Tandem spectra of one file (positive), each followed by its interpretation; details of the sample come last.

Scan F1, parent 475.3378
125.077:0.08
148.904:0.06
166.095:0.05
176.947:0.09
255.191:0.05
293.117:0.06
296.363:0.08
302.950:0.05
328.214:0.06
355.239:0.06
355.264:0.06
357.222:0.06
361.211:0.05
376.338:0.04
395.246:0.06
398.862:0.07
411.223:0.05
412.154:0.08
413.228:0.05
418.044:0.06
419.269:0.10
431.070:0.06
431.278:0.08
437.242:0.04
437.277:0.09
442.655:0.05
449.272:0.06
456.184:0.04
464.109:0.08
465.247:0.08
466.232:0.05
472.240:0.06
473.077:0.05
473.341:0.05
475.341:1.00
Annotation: Best ion formula, uncertain: C27H48NaO5+. This ion alone may not settle the call. Retention 276 s.

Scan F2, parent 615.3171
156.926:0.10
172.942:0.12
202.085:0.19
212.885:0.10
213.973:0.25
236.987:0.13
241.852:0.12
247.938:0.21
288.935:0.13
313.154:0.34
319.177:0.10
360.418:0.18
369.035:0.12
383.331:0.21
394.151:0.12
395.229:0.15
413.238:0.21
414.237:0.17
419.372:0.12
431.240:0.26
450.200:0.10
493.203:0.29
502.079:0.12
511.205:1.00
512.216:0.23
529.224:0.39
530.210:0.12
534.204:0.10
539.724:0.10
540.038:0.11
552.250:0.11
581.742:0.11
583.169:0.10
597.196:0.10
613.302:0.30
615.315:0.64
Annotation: C33H44N4NaO6+; most likely C33H44N4O6 as [M+Na]+. No structure assigned. A better scan would help confirm this. (p = 0.71). Retention 281 s.
Assigned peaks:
394.151 C23H21N3NaO2+
493.203 C24H30N4NaO6+
512.216 C28H31N3NaO5+
615.315 C33H44N4NaO6+ (precursor)
Ranked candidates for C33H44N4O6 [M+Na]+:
Urobilinogen, CCC1=C(C)C(Cc2[nH]c(Cc3[nH]c(CC4NC(=O)C(C)=C4CC)c(C)c3CCC(=O)O)c(CCC(=O)O)c2C)NC1=O (0.29)
other (0.71)

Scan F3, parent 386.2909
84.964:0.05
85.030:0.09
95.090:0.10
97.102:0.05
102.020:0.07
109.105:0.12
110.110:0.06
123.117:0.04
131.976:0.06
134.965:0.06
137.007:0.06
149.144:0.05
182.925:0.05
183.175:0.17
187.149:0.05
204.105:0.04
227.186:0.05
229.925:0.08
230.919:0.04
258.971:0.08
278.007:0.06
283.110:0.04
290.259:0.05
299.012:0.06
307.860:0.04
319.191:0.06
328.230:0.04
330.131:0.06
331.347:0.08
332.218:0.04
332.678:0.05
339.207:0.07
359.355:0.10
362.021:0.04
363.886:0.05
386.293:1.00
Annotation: Best ion formula, uncertain: C21H40NO5+. Retention 286 s.

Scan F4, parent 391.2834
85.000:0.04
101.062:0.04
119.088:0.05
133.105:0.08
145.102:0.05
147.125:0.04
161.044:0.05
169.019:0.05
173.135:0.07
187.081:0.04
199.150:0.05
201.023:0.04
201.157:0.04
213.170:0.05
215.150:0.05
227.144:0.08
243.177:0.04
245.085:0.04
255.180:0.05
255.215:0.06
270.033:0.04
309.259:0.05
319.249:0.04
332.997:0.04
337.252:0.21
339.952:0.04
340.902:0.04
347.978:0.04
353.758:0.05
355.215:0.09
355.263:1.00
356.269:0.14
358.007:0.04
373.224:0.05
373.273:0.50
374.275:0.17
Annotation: Composition C24H39O4+; not identified further. Likely class: Steroids and steroid derivatives. A better scan would help confirm this. (p = 0.98). Retention 294 s.
Assigned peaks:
145.102 C11H13+
199.150 C15H19+
309.259 C23H33+ (loss of CH6O4)
337.252 C24H33O+ (loss of 3 H2O)
355.263 C24H35O2+ (loss of 2 H2O)
373.273 C24H37O3+ (loss of H2O)
Ranked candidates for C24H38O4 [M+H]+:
3a,7k-chenodeoxy-cholic-acid, CC(CCC(=O)O)C1CCC2C3C(=O)CC4CC(O)CCC4(C)C3CCC12C (0.06)
3beta-Hydroxy-11-oxo-5beta-cholan-24-oic Acid, CC(CCC(=O)O)C1CCC2C3CCC4CC(O)CCC4(C)C3C(=O)CC12C (0.04)
CC(CCC(=O)O)C1CCC2C3CC(=O)C4CC(O)CCC4(C)C3CCC12C (0.03)
other (0.87)

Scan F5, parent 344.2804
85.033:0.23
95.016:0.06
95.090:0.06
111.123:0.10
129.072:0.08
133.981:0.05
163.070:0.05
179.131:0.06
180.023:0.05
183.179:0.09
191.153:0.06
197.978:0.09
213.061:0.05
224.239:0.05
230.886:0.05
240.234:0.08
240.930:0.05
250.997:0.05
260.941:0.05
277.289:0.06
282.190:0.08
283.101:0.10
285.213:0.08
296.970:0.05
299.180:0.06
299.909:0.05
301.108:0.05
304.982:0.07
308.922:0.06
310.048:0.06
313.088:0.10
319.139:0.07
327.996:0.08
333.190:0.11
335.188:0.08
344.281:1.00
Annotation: Best ion formula, uncertain: C19H38NO4+. Retention 296 s.

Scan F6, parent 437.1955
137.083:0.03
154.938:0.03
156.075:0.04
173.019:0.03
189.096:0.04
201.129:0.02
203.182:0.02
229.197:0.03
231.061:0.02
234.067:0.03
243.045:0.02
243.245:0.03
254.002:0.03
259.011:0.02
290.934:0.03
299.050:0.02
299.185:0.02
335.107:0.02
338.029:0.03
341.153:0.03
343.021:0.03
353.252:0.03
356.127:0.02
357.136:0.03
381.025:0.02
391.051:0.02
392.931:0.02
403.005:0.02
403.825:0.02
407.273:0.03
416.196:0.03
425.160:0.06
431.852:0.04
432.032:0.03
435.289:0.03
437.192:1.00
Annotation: Best ion formula, uncertain: C24H30NaO6+. This ion alone may not settle the call. Retention 302 s.

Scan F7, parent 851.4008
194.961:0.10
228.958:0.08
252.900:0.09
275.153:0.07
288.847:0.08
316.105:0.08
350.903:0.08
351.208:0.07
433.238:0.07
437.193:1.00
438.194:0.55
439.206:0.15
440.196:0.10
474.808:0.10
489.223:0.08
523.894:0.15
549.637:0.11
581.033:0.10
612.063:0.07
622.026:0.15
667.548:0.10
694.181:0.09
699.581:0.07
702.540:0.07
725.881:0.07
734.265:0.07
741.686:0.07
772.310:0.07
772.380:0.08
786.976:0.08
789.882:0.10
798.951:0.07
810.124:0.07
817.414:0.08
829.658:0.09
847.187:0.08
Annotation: Best ion formula, uncertain: C48H60NaO12+. A better scan would help confirm this. (p = 0.88). Retention 303 s.
Assigned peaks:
489.223 C28H34NaO6+

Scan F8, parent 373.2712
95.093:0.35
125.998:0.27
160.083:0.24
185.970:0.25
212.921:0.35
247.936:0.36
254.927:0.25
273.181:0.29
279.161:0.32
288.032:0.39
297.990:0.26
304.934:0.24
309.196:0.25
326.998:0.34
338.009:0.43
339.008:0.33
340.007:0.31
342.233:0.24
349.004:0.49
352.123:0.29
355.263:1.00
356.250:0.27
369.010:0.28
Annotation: Composition C24H37O3+; not identified further. A better scan would help confirm this. Some main peaks are unassigned, so the spectrum may be mixed. Retention 304 s.

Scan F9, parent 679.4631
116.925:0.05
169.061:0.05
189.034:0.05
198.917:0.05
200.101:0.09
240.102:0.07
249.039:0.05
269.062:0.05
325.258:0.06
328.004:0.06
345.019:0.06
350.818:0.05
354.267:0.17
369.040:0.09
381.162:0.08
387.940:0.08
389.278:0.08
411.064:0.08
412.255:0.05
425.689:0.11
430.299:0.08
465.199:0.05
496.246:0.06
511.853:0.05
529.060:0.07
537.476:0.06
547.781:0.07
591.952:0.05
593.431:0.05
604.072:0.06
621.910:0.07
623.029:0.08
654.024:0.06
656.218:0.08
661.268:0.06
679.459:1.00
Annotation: Best ion formula, uncertain: C33H68NaO12+. This ion alone may not settle the call. Retention 306 s.

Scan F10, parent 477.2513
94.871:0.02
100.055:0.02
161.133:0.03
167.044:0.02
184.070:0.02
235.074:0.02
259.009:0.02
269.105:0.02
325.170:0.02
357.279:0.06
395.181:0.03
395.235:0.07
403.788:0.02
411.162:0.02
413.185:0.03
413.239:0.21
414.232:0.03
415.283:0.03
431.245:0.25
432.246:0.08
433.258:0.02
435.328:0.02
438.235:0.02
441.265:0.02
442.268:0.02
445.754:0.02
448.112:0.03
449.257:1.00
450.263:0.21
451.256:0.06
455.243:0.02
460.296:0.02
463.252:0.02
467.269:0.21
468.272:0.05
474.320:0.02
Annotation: Formula candidates: C25H38N2O5P+ (score 0.32, explains 62%). Losses from the precursor: CO to 449.257, CH2O2 to 431.245. Retention 310 s.

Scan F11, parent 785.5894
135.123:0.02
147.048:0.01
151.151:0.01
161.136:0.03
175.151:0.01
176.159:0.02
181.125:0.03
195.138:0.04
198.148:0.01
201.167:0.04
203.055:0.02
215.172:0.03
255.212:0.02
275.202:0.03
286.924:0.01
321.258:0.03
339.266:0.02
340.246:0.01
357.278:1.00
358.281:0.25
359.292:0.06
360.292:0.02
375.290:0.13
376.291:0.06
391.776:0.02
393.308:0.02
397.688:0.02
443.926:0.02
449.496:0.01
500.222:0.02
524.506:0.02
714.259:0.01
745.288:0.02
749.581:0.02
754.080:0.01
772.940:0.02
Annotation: Composition C48H81O8+; not identified further. A better scan would help confirm this. (p = 0.97). Retention 313 s.
Assigned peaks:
195.138 C12H19O2+
357.278 C24H37O2+
375.290 C24H39O3+

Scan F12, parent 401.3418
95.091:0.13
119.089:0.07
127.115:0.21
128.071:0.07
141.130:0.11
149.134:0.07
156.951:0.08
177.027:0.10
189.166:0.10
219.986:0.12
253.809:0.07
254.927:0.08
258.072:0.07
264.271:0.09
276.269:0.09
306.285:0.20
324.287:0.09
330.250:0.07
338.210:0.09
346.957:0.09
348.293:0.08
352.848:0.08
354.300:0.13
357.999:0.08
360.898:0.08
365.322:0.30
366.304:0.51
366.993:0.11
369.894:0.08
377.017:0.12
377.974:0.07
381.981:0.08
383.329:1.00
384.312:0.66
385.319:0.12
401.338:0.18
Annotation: Best ion formula, uncertain: C27H45O2+. Retention 318 s.

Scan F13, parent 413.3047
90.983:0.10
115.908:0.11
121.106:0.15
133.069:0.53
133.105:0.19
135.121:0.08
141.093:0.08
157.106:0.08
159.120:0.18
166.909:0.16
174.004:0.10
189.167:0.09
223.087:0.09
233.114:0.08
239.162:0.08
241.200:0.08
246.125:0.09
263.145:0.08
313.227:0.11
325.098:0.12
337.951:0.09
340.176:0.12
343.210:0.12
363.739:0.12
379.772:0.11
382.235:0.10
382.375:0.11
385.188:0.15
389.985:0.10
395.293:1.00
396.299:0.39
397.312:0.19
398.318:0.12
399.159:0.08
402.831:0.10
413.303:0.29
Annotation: Composition C27H41O3+; not identified further. Some main peaks are unassigned, so the spectrum may be mixed. Retention 321 s.

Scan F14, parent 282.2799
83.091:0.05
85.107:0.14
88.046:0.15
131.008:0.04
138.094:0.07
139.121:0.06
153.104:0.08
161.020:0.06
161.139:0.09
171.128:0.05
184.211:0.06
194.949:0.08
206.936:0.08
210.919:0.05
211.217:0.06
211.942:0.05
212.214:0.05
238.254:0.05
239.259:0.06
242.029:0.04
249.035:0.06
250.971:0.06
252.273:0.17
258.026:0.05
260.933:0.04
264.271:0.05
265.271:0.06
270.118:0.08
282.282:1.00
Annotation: No annotation. Retention 325 s.

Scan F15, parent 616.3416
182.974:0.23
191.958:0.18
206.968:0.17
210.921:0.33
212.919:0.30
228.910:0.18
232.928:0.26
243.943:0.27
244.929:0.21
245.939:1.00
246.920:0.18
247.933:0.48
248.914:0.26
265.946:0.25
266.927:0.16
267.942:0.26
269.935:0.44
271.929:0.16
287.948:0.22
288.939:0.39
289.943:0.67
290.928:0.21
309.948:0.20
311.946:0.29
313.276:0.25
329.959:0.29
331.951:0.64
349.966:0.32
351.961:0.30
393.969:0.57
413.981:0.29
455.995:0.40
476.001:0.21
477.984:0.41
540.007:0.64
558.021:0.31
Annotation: Best ion formula, uncertain: C27H55NO12P+. A better scan would help confirm this. Some main peaks are unassigned, so the spectrum may be mixed. Retention 338 s.

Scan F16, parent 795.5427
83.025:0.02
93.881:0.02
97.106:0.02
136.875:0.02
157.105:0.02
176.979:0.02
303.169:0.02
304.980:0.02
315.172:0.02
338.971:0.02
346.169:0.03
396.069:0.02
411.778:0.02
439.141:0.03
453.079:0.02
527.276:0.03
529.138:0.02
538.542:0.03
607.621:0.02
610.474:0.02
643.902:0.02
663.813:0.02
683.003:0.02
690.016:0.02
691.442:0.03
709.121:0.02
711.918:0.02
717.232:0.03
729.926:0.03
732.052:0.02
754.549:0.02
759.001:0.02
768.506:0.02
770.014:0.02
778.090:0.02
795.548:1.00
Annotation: Best ion formula, uncertain: C39H80NaO14+. This ion alone may not settle the call. Retention 341 s.

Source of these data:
Source: Homo sapiens
Acquired on: impact
This injection: time: day 24; extract: ethanol-water (9:1); method: C18 reverse phase, ESI positive, Maxis Impact HD; clinical group: healthy; material: feces
Data set: Malawi Legume Study
